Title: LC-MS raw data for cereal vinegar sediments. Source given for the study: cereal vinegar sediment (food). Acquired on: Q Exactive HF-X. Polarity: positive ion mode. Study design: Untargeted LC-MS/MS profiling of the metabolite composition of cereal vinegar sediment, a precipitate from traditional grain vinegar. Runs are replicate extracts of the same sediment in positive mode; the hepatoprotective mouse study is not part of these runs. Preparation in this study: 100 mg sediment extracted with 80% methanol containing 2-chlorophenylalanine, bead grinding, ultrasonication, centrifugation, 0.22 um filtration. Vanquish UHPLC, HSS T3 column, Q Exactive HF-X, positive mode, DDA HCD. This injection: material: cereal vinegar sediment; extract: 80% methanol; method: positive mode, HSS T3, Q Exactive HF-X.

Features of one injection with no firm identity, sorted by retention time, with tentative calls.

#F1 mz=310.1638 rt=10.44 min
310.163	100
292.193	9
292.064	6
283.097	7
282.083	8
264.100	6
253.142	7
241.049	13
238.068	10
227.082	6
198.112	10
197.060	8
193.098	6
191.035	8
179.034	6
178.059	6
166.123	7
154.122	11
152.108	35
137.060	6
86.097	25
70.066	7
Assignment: By mass alone: 152.108 C9H14NO+, 86.097 C5H12N+, 70.066 C4H8N+. Commonly read as 86.097 (leucine or isoleucine immonium), 70.066 (proline immonium), though other structures fit. No formula scored well. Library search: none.

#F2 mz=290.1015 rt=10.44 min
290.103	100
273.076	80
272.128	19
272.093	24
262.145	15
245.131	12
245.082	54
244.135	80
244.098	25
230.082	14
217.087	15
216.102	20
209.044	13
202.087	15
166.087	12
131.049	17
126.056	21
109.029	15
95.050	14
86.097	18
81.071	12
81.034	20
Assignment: The ion is C15H16NO5+. Confidence 1.00.
Fragment ions: 81.034: C5H5O+; 81.071: C6H9+; 95.050: C6H7O+; 109.029: C6H5O2+; 126.056: C6H8NO2+; 131.049: C9H7O+; 166.087: C9H12NO2+; 202.087: C12H12NO2+ (loss of C3H4O3); 216.102: C13H14NO2+ (loss of C2H2O3); 217.087: C13H13O3+ (loss of C2H3NO2); 230.082: C13H12NO3+ (loss of C2H4O2); 244.098: C14H14NO3+ (loss of CH2O2); 245.082: C14H13O4+ (loss of CH3NO); 272.093: C15H14NO4+ (loss of H2O); 273.076: C15H13O5+ (loss of NH3); 290.103: precursor

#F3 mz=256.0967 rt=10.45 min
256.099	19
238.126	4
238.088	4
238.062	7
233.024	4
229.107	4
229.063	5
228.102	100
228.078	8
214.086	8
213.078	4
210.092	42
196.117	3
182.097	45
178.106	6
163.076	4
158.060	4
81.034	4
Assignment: Tentative composition C15H14NO3+. Confidence 0.82.
Fragment ions: 81.034: C5H5O+; 163.076: C10H11O2+ (loss of C5H3NO); 182.097: C13H12N+ (loss of C2H2O3); 210.092: C14H12NO+ (loss of CH2O2); 228.102: C14H14NO2+ (loss of CO); 238.088: C15H12NO2+ (loss of H2O); 256.099: precursor

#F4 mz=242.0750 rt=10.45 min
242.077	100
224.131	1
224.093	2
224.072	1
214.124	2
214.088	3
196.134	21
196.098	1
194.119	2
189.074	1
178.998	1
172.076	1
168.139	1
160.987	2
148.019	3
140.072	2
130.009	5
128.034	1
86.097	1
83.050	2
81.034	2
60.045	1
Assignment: By mass alone: 128.034 C5H6NO3+. No formula scored well. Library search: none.

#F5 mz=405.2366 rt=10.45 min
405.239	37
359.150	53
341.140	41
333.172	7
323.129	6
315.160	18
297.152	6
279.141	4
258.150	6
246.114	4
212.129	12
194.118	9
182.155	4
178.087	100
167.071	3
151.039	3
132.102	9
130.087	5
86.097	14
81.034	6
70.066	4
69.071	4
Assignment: By mass alone: 132.102 C6H14NO2+, 86.097 C5H12N+, 81.034 C5H5O+. No formula scored well. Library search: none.

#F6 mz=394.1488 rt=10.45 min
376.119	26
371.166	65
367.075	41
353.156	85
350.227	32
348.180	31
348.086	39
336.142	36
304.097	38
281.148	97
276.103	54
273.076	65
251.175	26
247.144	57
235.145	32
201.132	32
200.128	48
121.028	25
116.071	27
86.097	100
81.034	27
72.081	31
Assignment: Tentative composition C19H24NO8+. Another ion of the same compound would help confirm this.

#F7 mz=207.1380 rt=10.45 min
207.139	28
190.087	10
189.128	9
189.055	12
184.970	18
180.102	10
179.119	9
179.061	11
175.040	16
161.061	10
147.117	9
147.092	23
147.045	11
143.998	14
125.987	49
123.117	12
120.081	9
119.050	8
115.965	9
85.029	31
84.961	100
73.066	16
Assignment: Tentative composition C13H19O2+. Some main peaks are unassigned, so the spectrum may be mixed.

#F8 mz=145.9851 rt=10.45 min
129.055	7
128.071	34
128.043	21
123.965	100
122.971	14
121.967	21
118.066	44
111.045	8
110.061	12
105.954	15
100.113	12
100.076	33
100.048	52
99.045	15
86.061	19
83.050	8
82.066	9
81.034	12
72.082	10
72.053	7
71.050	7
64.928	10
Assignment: No formula scored well. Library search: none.

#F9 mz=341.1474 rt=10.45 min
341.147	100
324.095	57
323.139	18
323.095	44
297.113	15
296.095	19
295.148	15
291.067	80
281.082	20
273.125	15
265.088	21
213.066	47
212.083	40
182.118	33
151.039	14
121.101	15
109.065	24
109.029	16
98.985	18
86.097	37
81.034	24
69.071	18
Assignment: Tentative composition C17H22N2NaO4+. Another ion of the same compound would help confirm this.

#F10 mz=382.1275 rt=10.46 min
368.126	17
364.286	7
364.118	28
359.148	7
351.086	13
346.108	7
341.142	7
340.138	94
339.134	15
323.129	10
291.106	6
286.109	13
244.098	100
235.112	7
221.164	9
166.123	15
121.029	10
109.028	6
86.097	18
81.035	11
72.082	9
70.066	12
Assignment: Precursor loses H2O to 364.118, CH5N to 351.086. By mass alone: 166.123 C10H16NO+, 86.097 C5H12N+, 81.035 C5H5O+, 72.082 C4H10N+, 70.066 C4H8N+. Commonly read as 86.097 (leucine or isoleucine immonium), though other structures fit. No formula scored well. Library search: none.

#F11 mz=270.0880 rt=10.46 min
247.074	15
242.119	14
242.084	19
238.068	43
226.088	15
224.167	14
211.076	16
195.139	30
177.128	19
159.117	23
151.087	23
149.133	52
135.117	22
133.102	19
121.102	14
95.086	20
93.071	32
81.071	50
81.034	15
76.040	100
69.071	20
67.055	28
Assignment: By mass alone: 159.117 C12H15+, 149.133 C11H17+, 135.117 C10H15+, 133.102 C10H13+, 121.102 C9H13+, 95.086 C7H11+, 93.071 C7H9+, 81.071 C6H9+, 81.034 C5H5O+, 76.040 C2H6NO2+, 69.071 C5H9+. No formula scored well. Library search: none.

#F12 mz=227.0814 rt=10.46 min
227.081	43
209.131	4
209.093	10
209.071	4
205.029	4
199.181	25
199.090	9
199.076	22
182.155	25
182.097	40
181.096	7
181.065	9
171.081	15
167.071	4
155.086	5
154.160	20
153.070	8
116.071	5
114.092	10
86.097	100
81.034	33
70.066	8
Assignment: Tentative composition C13H11N2O2+. The call may need more than this one scan. Some main peaks are unassigned, so the spectrum may be mixed.

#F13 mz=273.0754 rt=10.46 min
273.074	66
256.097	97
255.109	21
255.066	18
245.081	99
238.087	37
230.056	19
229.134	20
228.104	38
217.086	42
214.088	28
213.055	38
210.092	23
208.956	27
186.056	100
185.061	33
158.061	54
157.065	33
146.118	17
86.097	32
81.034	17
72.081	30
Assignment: Precursor loses H2O to 255.066, CO to 245.081, C2H4O2 to 213.055. By mass alone: 86.097 C5H12N+, 81.034 C5H5O+, 72.081 C4H10N+. Commonly read as 86.097 (leucine or isoleucine immonium), though other structures fit. No formula scored well. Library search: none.

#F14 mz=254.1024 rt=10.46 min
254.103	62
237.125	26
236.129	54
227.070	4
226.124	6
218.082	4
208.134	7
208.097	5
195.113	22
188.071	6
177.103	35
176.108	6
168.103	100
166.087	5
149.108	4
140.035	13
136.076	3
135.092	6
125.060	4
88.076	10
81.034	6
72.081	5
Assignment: The ion is C12H16NO5+. Another ion of the same compound would help confirm this.

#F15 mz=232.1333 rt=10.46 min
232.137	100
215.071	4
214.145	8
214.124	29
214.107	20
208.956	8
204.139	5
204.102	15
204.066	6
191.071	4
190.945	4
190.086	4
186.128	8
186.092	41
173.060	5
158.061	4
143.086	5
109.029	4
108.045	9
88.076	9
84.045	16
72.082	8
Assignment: Precursor loses H2O to 214.124, CH2O2 to 186.128, C2H6O to 186.092, C3H9N to 173.060. By mass alone: 143.086 C11H11+, 109.029 C6H5O2+, 108.045 C6H6NO+, 88.076 C4H10NO+, 84.045 C4H6NO+, 72.082 C4H10N+. Commonly read as 84.045 (glutamate or glutamine fragment), though other structures fit. No formula scored well. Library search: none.

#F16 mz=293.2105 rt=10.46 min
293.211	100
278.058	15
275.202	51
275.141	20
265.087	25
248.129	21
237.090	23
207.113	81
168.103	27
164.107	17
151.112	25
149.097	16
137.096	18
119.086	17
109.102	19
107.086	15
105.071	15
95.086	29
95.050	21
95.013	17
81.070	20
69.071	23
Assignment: Precursor loses H2O to 275.202. By mass alone: 151.112 C10H15O+, 149.097 C10H13O+, 119.086 C9H11+, 109.102 C8H13+, 107.086 C8H11+, 105.071 C8H9+, 95.086 C7H11+, 95.050 C6H7O+, 95.013 C5H3O2+, 81.070 C6H9+, 69.071 C5H9+. No formula scored well. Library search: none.

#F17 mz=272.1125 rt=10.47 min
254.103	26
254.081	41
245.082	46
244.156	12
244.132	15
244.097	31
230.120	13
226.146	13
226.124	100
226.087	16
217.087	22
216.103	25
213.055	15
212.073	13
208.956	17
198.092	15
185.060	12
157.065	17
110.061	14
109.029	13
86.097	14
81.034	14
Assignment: Precursor loses H2O to 254.103, C6H10O5 to 110.061. By mass alone: 110.061 C6H8NO+, 109.029 C6H5O2+, 86.097 C5H12N+, 81.034 C5H5O+. No formula scored well. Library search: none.

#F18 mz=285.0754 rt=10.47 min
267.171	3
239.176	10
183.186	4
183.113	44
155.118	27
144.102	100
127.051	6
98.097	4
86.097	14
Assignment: By mass alone: 144.102 C7H14NO2+, 127.051 C5H7N2O2+, 86.097 C5H12N+. No formula scored well. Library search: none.

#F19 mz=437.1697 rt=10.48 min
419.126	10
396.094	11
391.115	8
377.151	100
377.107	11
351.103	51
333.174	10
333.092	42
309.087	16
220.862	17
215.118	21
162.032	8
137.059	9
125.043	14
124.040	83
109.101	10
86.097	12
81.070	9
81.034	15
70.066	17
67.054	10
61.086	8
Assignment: Precursor loses C2H4O2 to 377.151. By mass alone: 124.040 C6H6NO2+, 109.101 C8H13+, 86.097 C5H12N+, 81.070 C6H9+, 81.034 C5H5O+, 70.066 C4H8N+, 67.054 C5H7+. Commonly read as 70.066 (proline immonium), though other structures fit. Formula candidates: C24H25N2O6+, score 0.18. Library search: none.

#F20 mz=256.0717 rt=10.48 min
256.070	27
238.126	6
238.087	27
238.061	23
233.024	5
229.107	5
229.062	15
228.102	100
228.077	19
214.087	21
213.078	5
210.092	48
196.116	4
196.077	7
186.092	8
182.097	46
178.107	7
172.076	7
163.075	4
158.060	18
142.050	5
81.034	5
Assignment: Precursor loses H2O to 238.061, HCN to 229.062, CO to 228.077. No formula scored well. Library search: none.

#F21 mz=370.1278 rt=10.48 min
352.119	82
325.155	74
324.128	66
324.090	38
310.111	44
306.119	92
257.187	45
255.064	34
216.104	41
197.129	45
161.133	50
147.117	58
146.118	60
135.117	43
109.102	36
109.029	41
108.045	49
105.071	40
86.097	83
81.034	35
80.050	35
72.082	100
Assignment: Precursor loses H2O to 352.119. By mass alone: 161.133 C12H17+, 147.117 C11H15+, 146.118 C7H16NO2+, 135.117 C10H15+, 109.102 C8H13+, 109.029 C6H5O2+, 108.045 C6H6NO+, 86.097 C5H12N+, 81.034 C5H5O+, 80.050 C5H6N+, 72.082 C4H10N+. Commonly read as 86.097 (leucine or isoleucine immonium), though other structures fit. Formula candidates: C12H24N3O8S+, score 0.49. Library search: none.

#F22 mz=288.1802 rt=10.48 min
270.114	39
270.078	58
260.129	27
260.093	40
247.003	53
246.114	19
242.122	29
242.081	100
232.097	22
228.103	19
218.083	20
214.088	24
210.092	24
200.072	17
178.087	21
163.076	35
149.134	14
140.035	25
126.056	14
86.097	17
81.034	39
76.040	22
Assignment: By mass alone: 149.134 C11H17+, 126.056 C6H8NO2+, 86.097 C5H12N+, 81.034 C5H5O+, 76.040 C2H6NO2+. Commonly read as 86.097 (leucine or isoleucine immonium), though other structures fit. No formula scored well. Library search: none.
